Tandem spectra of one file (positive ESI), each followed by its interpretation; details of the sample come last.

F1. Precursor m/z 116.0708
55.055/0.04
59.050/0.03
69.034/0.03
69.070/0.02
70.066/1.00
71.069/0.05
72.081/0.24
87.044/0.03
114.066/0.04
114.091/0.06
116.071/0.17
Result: [M+H]+ of C5H9NO2; best candidate, uncertain: Proline, O=C(O)C1CCCN1. Class: Carboxylic acids and derivatives. Elutes at 2 s.
Peak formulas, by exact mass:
  55.055 C4H7+
  70.066 C4H8N+
  72.081 C4H10N+
  116.071 precursor
Ranked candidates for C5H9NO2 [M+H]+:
  Proline, O=C(O)C1CCCN1 (0.68)
  2-imino-3-methylbutanoic acid, CC(C)C(=N)C(=O)O (0.04)
  2-(prop-1-enylamino)acetic acid, CC=CNCC(=O)O (0.03)
  not listed (0.25)

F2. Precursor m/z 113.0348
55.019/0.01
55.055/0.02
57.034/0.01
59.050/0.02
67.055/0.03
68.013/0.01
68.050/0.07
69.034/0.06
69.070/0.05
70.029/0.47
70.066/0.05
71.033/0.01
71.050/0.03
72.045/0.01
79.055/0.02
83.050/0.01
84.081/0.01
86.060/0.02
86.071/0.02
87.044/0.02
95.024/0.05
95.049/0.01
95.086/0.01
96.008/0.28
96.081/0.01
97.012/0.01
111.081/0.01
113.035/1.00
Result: [M+H]+ of C4H4N2O2, probably Uracil, O=c1cc[nH]c(=O)[nH]1. Class: Diazines. Elutes at 2 s.
Peak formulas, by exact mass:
  70.029 C3H4NO+
  95.024 C4H3N2O+
  96.008 C4H2NO2+
  113.035 precursor
Ranked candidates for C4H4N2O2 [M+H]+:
  Uracil, O=c1cc[nH]c(=O)[nH]1 (0.71)
  not listed (0.29)

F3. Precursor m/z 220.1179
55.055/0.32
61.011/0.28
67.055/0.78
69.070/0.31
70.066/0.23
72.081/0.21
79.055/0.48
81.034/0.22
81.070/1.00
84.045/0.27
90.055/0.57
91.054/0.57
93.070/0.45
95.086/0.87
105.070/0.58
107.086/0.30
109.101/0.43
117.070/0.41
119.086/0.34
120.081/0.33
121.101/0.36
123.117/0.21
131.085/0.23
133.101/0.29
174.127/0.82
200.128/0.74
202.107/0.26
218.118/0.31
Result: Tentative composition C9H18NO5+. Elutes at 8 s.
Peak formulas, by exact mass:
  55.055 C4H7+
  67.055 C5H7+
  69.070 C5H9+
  70.066 C4H8N+
  72.081 C4H10N+
  79.055 C6H7+
  81.034 C5H5O+
  81.070 C6H9+
  84.045 C4H6NO+
  90.055 C3H8NO2+
  91.054 C7H7+
  93.070 C7H9+
  95.086 C7H11+
  105.070 C8H9+
  107.086 C8H11+
  109.101 C8H13+
  120.081 C8H10N+
  202.107 C9H16NO4+

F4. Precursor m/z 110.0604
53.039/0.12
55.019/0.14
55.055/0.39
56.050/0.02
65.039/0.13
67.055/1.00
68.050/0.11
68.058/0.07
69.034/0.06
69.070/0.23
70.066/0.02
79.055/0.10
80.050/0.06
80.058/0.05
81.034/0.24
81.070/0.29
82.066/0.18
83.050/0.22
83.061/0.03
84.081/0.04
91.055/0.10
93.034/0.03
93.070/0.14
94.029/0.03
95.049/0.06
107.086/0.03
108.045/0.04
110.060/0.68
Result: Tentative composition C6H8NO+. This scan alone may not settle the call. Elutes at 10 s.
Peak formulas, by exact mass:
  53.039 C4H5+
  55.019 C3H3O+
  55.055 C4H7+
  65.039 C5H5+
  67.055 C5H7+
  68.050 C4H6N+
  69.034 C4H5O+
  80.050 C5H6N+
  81.034 C5H5O+
  82.066 C5H8N+
  83.050 C5H7O+
  110.060 precursor

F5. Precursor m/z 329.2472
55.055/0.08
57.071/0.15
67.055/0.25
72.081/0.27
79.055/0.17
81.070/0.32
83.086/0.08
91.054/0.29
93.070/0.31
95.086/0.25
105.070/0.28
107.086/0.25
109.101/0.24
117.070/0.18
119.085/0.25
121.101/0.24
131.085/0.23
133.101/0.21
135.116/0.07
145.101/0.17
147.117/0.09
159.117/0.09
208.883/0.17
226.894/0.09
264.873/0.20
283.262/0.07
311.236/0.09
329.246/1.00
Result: By mass alone: 159.117 C12H15+, 147.117 C11H15+, 145.101 C11H13+, 135.116 C10H15+, 133.101 C10H13+, 131.085 C10H11+, 121.101 C9H13+, 119.085 C9H11+, 117.070 C9H9+, 109.101 C8H13+, 107.086 C8H11+, 105.070 C8H9+, 95.086 C7H11+, 93.070 C7H9+, 91.054 C7H7+, 83.086 C6H11+, 81.070 C6H9+, 79.055 C6H7+, 72.081 C4H10N+, 67.055 C5H7+, 57.071 C4H9+, 55.055 C4H7+. No confident formula. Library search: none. Elutes at 13 s.

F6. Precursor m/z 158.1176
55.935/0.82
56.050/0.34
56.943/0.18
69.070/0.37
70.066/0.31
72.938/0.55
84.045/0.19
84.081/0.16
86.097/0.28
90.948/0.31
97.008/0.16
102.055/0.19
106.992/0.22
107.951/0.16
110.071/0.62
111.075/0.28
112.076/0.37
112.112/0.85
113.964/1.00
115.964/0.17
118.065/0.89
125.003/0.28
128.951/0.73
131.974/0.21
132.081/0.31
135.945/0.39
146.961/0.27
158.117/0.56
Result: Composition C8H16NO2+; not identified further. This scan alone may not settle the call. Some main peaks are unassigned, so the spectrum may be mixed. Elutes at 13 s.

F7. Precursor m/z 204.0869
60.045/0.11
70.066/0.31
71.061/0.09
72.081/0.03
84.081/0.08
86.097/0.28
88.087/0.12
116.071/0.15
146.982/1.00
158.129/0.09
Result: Composition C8H14NO5+; not identified further. This scan alone may not settle the call. Elutes at 14 s.

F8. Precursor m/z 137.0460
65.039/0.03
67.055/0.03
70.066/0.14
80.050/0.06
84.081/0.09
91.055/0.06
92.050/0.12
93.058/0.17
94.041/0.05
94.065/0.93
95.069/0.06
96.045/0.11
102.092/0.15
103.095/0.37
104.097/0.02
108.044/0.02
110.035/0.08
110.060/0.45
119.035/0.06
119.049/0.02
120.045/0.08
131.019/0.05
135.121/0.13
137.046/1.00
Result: Likely formula C5H4N4O ([M+H]+, ion C5H5N4O+). Elutes at 14 s.

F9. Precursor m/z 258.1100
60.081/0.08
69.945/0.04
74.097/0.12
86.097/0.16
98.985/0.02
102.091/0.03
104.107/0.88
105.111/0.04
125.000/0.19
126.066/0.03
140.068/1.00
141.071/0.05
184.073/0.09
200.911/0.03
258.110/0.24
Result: Composition C8H21NO6P+; not identified further. Class: Glycerophospholipids. Elutes at 16 s.
Peak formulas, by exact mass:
  60.081 C3H10N+
  74.097 C4H12N+
  86.097 C5H12N+
  104.107 C5H14NO+
  125.000 C2H6O4P+
  184.073 C5H15NO4P+
  258.110 precursor

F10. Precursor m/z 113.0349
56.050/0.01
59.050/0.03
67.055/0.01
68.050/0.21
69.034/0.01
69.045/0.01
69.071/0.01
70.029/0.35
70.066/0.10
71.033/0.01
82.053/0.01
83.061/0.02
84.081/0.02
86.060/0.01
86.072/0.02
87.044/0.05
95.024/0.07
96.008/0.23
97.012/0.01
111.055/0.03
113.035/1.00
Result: [M+H]+ of C4H4N2O2; best candidate, uncertain: Uracil, O=c1cc[nH]c(=O)[nH]1. Elutes at 24 s.
Peak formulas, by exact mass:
  70.029 C3H4NO+
  95.024 C4H3N2O+
  96.008 C4H2NO2+
  113.035 precursor
Ranked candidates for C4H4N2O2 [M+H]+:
  Uracil, O=c1cc[nH]c(=O)[nH]1 (0.54)
  not listed (0.46)

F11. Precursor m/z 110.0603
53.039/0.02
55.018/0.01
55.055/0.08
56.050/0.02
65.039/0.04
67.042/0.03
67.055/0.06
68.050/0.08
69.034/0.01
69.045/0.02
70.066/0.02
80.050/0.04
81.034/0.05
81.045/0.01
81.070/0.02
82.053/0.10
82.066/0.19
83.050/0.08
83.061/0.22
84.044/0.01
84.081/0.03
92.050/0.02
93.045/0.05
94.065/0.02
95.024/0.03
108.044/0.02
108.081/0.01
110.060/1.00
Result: Tentative composition C6H8NO+. Elutes at 26 s.
Peak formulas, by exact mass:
  53.039 C4H5+
  55.018 C3H3O+
  55.055 C4H7+
  56.050 C3H6N+
  65.039 C5H5+
  67.055 C5H7+
  68.050 C4H6N+
  69.034 C4H5O+
  80.050 C5H6N+
  81.034 C5H5O+
  82.066 C5H8N+
  83.050 C5H7O+
  84.044 C4H6NO+
  92.050 C6H6N+
  110.060 precursor

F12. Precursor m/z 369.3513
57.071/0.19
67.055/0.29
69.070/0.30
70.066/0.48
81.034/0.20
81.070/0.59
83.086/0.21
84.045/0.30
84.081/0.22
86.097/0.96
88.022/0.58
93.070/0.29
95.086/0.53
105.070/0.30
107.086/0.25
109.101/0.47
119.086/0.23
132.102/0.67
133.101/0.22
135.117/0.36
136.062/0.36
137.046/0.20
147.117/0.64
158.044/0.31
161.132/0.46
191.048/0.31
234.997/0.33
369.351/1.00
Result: By mass alone: 161.132 C12H17+, 147.117 C11H15+, 135.117 C10H15+, 133.101 C10H13+, 119.086 C9H11+, 109.101 C8H13+, 107.086 C8H11+, 105.070 C8H9+, 95.086 C7H11+, 93.070 C7H9+, 86.097 C5H12N+, 84.081 C5H10N+, 84.045 C4H6NO+, 83.086 C6H11+, 81.070 C6H9+, 81.034 C5H5O+, 70.066 C4H8N+, 69.070 C5H9+, 67.055 C5H7+, 57.071 C4H9+. No confident formula. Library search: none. Elutes at 27 s.

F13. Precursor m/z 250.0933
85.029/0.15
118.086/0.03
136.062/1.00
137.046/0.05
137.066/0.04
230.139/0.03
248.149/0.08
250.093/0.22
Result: Likely formula C10H11N5O3 ([M+H]+, ion C10H12N5O3+). This scan alone may not settle the call. Elutes at 30 s.
Peak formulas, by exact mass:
  85.029 C4H5O2+
  136.062 C5H6N5+
  137.046 C5H5N4O+
  250.093 precursor

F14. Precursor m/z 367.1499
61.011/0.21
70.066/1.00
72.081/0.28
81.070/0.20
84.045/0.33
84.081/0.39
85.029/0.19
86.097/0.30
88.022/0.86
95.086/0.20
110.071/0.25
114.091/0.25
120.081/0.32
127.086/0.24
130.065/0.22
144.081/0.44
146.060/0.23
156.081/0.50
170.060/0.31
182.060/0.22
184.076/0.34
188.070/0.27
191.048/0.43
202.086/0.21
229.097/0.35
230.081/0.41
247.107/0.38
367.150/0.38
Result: By mass alone: 156.081 C11H10N+, 144.081 C10H10N+, 130.065 C9H8N+, 120.081 C8H10N+, 114.091 C6H12NO+, 110.071 C5H8N3+, 95.086 C7H11+, 86.097 C5H12N+, 85.029 C4H5O2+, 84.081 C5H10N+, 84.045 C4H6NO+, 81.070 C6H9+, 72.081 C4H10N+, 70.066 C4H8N+. No confident formula. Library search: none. Elutes at 31 s.

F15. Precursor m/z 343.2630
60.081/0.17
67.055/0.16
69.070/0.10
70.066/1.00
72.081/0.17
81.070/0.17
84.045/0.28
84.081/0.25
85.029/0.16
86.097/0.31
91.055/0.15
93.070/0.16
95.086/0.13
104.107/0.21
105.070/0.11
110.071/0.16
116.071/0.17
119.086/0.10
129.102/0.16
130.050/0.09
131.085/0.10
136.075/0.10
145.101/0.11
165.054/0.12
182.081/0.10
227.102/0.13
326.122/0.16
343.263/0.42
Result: By mass alone: 145.101 C11H13+, 131.085 C10H11+, 130.050 C5H8NO3+, 119.086 C9H11+, 116.071 C5H10NO2+, 110.071 C5H8N3+, 105.070 C8H9+, 104.107 C5H14NO+, 95.086 C7H11+, 93.070 C7H9+, 91.055 C7H7+, 86.097 C5H12N+, 85.029 C4H5O2+, 84.081 C5H10N+, 84.045 C4H6NO+, 81.070 C6H9+, 72.081 C4H10N+, 70.066 C4H8N+, 69.070 C5H9+, 67.055 C5H7+, 60.081 C3H10N+. No confident formula. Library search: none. Elutes at 32 s.

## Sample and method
Source: Mus musculus
Mass spectrometer: Q Exactive Plus
Material: liver
Health: acute Chagas disease
Treatment: infected, vehicle (water)
Strain: C3H/HeJ
Method: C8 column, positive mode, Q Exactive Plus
Time: 17 days after infection
Project: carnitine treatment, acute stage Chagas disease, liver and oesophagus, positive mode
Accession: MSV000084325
